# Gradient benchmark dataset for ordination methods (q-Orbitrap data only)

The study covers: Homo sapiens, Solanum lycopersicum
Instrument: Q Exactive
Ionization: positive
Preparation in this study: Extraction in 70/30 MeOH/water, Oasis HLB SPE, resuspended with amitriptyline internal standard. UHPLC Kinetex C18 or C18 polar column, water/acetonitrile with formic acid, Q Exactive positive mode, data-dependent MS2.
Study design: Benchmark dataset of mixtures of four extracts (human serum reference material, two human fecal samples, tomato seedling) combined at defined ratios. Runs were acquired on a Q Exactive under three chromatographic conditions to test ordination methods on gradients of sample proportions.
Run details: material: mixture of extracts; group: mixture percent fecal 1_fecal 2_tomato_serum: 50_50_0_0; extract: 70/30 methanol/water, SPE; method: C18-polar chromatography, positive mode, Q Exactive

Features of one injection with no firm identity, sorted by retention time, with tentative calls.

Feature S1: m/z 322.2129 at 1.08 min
Peak: 70.065, Intensity: 5 C4H8N+ / Peak: 98.060, Intensity: 80 C5H8NO+ / Peak: 107.049, Intensity: 9 C7H7O+ / Peak: 123.044, Intensity: 4 C7H7O2+ (C10H21N3O lost) / Peak: 139.039, Intensity: 8 C7H7O3+ (C10H21N3 lost) / Peak: 152.107, Intensity: 38 C9H14NO+ (C8H14N2O2 lost) / Peak: 187.015, Intensity: 4 / Peak: 197.011, Intensity: 4 / Peak: 227.023, Intensity: 4 / Peak: 231.066, Intensity: 16 / Peak: 232.068, Intensity: 4 / Peak: 237.160, Intensity: 53 C13H21N2O2+ (C4H7NO lost) / Peak: 243.041, Intensity: 4 / Peak: 322.213, Intensity: 100 C17H28N3O3+ (precursor)
-> Ion formula probably C17H28N3O3+. Confidence 0.78.

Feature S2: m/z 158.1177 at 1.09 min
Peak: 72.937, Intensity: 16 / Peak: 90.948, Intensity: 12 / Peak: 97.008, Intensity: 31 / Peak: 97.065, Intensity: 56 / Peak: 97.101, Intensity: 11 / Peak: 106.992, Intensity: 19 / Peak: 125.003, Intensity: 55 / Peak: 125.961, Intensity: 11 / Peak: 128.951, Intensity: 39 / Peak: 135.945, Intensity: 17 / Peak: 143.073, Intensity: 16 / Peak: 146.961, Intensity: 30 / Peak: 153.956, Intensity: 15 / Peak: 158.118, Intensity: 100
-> The ion is C8H16NO2+. Much of the strong signal is not assigned to this ion.

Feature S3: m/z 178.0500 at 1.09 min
Peak: 80.050, Intensity: 26 C5H6N+ (C4H2O3 lost) / Peak: 81.034, Intensity: 13 C5H5O+ (C4H3NO2 lost) / Peak: 91.054, Intensity: 37 C7H7+ (C2HNO3 lost) / Peak: 108.044, Intensity: 79 C6H6NO+ (C3H2O2 lost) / Peak: 109.028, Intensity: 5 C6H5O2+ (C3H3NO lost) / Peak: 119.049, Intensity: 75 C8H7O+ (CHNO2 lost) / Peak: 122.060, Intensity: 8 C7H8NO+ (C2O2 lost) / Peak: 131.974, Intensity: 4 / Peak: 136.039, Intensity: 27 C7H6NO2+ (C2H2O lost) / Peak: 137.023, Intensity: 4 C7H5O3+ (C2H3N lost) / Peak: 150.055, Intensity: 15 C8H8NO2+ (CO lost) / Peak: 154.050, Intensity: 4 / Peak: 172.952, Intensity: 6 / Peak: 178.050, Intensity: 100 C9H8NO3+ (precursor)
-> [M+H-H2O]+ of C9H9NO4; best candidate, uncertain: N-Acetyl Mesalazine, CC(=O)Nc1ccc(O)c(C(=O)O)c1. Confidence 0.63.
Candidates, with the chance of each: N-Acetyl Mesalazine, CC(=O)Nc1ccc(O)c(C(=O)O)c1 as [M+H-H2O]+ 0.63; 4-(furan-2-ylmethylidene)-2-methyl-1,3-oxazol-5-one, CC1=NC(=Cc2ccco2)C(=O)O1 as [M+H]+ 0.03; other 0.34

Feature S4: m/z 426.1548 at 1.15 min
Peak: 136.076, Intensity: 3 C8H10NO+ / Peak: 149.060, Intensity: 8 C9H9O2+ / Peak: 242.080, Intensity: 10 C14H12NO3+ (C9H12O4 lost) / Peak: 246.993, Intensity: 5 / Peak: 254.081, Intensity: 17 C15H12NO3+ (C8H12O4 lost) / Peak: 260.091, Intensity: 9 C14H14NO4+ (C9H10O3 lost) / Peak: 272.092, Intensity: 12 C15H14NO4+ (C8H10O3 lost) / Peak: 273.099, Intensity: 4 / Peak: 285.099, Intensity: 9 C16H15NO4+• / Peak: 302.102, Intensity: 4 C16H16NO5+ (C7H8O2 lost) / Peak: 343.997, Intensity: 5 / Peak: 390.135, Intensity: 4 C23H20NO5+ (2 H2O lost) / Peak: 408.144, Intensity: 9 C23H22NO6+ (H2O lost) / Peak: 426.155, Intensity: 100 C23H24NO7+ (precursor)
-> Ion formula probably C23H24NO7+. Confidence 0.82.

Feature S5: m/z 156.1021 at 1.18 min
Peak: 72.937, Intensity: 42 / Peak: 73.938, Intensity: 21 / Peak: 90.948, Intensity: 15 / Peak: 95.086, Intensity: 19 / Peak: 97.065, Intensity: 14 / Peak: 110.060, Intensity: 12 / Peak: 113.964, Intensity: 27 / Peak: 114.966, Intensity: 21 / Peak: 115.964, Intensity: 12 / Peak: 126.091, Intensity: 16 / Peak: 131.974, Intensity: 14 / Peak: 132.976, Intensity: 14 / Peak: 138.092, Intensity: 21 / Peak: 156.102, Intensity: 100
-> The ion is C8H14NO2+. May be an in-source fragment.

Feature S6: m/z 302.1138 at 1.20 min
Peak: 81.070, Intensity: 6 C6H9+ / Peak: 95.049, Intensity: 8 C6H7O+ / Peak: 119.061, Intensity: 22 C7H7N2+ (C8H9NO4 lost) / Peak: 120.081, Intensity: 16 C8H10N+ (C7H6N2O4 lost) / Peak: 121.084, Intensity: 7 / Peak: 137.047, Intensity: 11 C7H7NO2+• / Peak: 138.055, Intensity: 20 C7H8NO2+ (C8H8N2O2 lost) / Peak: 149.071, Intensity: 100 C8H9N2O+ (C7H7NO3 lost) / Peak: 152.071, Intensity: 26 C8H10NO2+ (C7H6N2O2 lost) / Peak: 153.079, Intensity: 81 C8H11NO2+• / Peak: 165.066, Intensity: 38 C8H9N2O2+ (C7H7NO2 lost) / Peak: 166.073, Intensity: 8 / Peak: 237.908, Intensity: 17 / Peak: 302.113, Intensity: 96 C15H16N3O4+ (precursor)
-> [M+H]+ of C15H15N3O4; best candidate, uncertain: Cc1ncc(CO)c(C=NNc2ccc(C(=O)O)cc2)c1O. Confidence 0.51.
Candidates for C15H15N3O4 [M+H]+, with the chance of each: Cc1ncc(CO)c(C=NNc2ccc(C(=O)O)cc2)c1O 0.51; Cc1ncc(CO)c(C=NN=Cc2ccc(O)c(O)c2)c1O 0.08; other 0.41

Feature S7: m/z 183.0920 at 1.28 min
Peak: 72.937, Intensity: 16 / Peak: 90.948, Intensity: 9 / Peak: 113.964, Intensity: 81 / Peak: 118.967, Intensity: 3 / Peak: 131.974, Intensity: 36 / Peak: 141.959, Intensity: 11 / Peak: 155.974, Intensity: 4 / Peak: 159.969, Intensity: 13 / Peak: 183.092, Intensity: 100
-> Likely inorganic or metal-containing ion. Confidence 0.80.

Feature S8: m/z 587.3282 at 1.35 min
Peak: 83.049, Intensity: 17 C5H7O+ / Peak: 87.044, Intensity: 42 C4H7O2+ / Peak: 89.060, Intensity: 100 C4H9O2+ / Peak: 95.049, Intensity: 7 C6H7O+ / Peak: 99.044, Intensity: 38 C5H7O2+ / Peak: 104.004, Intensity: 6 / Peak: 111.044, Intensity: 16 C6H7O2+ / Peak: 125.060, Intensity: 9 C7H9O2+ / Peak: 133.086, Intensity: 49 C6H13O3+ / Peak: 155.070, Intensity: 19 C8H11O3+ / Peak: 177.112, Intensity: 13 C8H17O4+ / Peak: 189.819, Intensity: 7 / Peak: 405.668, Intensity: 6 / Peak: 477.323, Intensity: 7
-> Likely formula C26H50O14 ([M+H]+, ion C26H51O14+). Confidence 0.88.
Candidates for C26H50O14 [M+H]+, with the chance of each: OCCOCCOCCOCCOCCOC1COC2C(OCCOCCOCCOCCOCCO)COC12 (in silico) 0.09; O=C(CCCCC(=O)OCCOCCOCCOCCOCCO)OCCOCCOCCOCCOCCO (in silico) 0.04; other 0.87

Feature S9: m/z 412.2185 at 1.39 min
Peak: 71.049, Intensity: 17 C4H7O+ / Peak: 75.044, Intensity: 12 C3H7O2+ / Peak: 81.034, Intensity: 58 C5H5O+ / Peak: 95.049, Intensity: 34 C6H7O+ / Peak: 97.029, Intensity: 25 C5H5O2+ / Peak: 99.044, Intensity: 43 C5H7O2+ / Peak: 109.028, Intensity: 12 C6H5O2+ / Peak: 111.044, Intensity: 30 C6H7O2+ / Peak: 113.060, Intensity: 20 C6H9O2+ / Peak: 125.060, Intensity: 12 C7H9O2+ / Peak: 127.076, Intensity: 33 C7H11O2+ / Peak: 141.055, Intensity: 30 C7H9O3+ / Peak: 155.070, Intensity: 100 C8H11O3+ / Peak: 173.081, Intensity: 66 C8H13O4+
-> Likely formula C17H30O10 ([M+NH4]+, ion C17H34NO10+). Confidence 0.86.

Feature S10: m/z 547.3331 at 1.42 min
Peak: 87.044, Intensity: 14 C4H7O2+ / Peak: 89.060, Intensity: 100 C4H9O2+ / Peak: 107.049, Intensity: 10 C7H7O+ / Peak: 119.049, Intensity: 6 C8H7O+ / Peak: 131.071, Intensity: 4 / Peak: 133.086, Intensity: 48 C6H13O3+ / Peak: 139.039, Intensity: 7 C7H7O3+ / Peak: 147.044, Intensity: 4 / Peak: 177.112, Intensity: 9 C8H17O4+
-> Likely dodecaethylene glycol, OCCOCCOCCOCCOCCOCCOCCOCCOCCOCCOCCOCCO or a close isomer (C24H50O13, [M+H]+). Confidence 0.80.
Candidates for C24H50O13 [M+H]+, with the chance of each: dodecaethylene glycol, OCCOCCOCCOCCOCCOCCOCCOCCOCCOCCOCCOCCO 0.41; other 0.59

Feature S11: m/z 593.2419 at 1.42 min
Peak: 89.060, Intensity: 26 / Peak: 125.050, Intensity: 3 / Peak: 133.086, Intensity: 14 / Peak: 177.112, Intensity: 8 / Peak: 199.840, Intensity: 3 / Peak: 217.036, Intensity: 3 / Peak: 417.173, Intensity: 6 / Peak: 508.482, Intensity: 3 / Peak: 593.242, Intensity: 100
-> Fragments with one fitting formula: 133.086 C6H13O3+, 89.060 C4H9O2+. Often a marker: 133.086 (polyethylene glycol unit), 89.060 (polyethylene glycol unit); isomers are possible.

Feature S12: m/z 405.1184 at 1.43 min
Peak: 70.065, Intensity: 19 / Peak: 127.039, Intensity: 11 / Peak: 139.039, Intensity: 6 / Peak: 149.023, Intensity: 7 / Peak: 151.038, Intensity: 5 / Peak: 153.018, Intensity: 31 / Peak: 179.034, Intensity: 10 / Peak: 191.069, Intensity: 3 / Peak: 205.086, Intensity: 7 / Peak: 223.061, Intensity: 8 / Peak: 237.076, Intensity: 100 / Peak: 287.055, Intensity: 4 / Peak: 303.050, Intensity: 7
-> Fragments with one fitting formula: 139.039 C7H7O3+, 127.039 C6H7O3+, 70.065 C4H8N+. Often a marker: 70.065 (proline immonium); isomers are possible.

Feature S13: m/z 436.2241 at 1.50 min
Peak: 72.081, Intensity: 8 C4H10N+ / Peak: 145.029, Intensity: 13 C9H5O2+ / Peak: 146.036, Intensity: 18 C9H6O2+• / Peak: 149.024, Intensity: 9 / Peak: 203.094, Intensity: 16 C12H13NO2+• / Peak: 263.071, Intensity: 10 C17H11O3+ (C8H19N3O lost) / Peak: 265.087, Intensity: 14 C17H13O3+ (C8H17N3O lost) / Peak: 290.080, Intensity: 10 / Peak: 291.066, Intensity: 24 C18H11O4+ (C7H19N3 lost) / Peak: 347.138, Intensity: 9 / Peak: 348.124, Intensity: 30 C21H18NO4+ (C4H12N2 lost) / Peak: 362.138, Intensity: 7 C22H20NO4+ (C3H10N2 lost) / Peak: 419.194, Intensity: 10 / Peak: 436.224, Intensity: 100 C25H30N3O4+ (precursor)
-> Likely formula C25H29N3O4 ([M+H]+, ion C25H30N3O4+). Confidence 0.88.
Candidates for C25H29N3O4 [M+H]+, with the chance of each: Cadabicine, O=C1C=Cc2ccc(O)c(c2)Oc2ccc(cc2)C=CC(=O)NCCCNCCCCN1 0.16; O=C1C=Cc2ccc(cc2)Oc2cc(ccc2O)C=CC(=O)NCCCNCCCCN1 (in silico) 0.08; other 0.76

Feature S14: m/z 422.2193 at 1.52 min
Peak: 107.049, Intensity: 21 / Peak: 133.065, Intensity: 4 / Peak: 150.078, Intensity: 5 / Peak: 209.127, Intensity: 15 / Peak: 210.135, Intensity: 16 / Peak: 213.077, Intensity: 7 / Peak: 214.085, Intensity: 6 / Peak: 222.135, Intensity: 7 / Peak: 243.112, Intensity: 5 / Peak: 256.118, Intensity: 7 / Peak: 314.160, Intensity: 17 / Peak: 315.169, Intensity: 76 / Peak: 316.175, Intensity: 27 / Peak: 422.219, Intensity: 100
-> Fragments with one fitting formula: 150.078 C6H8N5+, 107.049 C7H7O+.

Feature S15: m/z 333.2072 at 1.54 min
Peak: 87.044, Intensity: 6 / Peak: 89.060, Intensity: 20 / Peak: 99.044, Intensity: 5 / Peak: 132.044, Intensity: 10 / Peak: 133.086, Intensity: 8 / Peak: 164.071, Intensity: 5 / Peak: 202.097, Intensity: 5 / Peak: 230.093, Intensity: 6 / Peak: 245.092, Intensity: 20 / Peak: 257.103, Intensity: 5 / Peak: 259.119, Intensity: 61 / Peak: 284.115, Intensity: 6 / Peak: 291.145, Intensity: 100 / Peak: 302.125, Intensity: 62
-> Fragments with one fitting formula: 133.086 C6H13O3+, 89.060 C4H9O2+, 87.044 C4H7O2+. Often a marker: 89.060 (polyethylene glycol unit); isomers are possible.
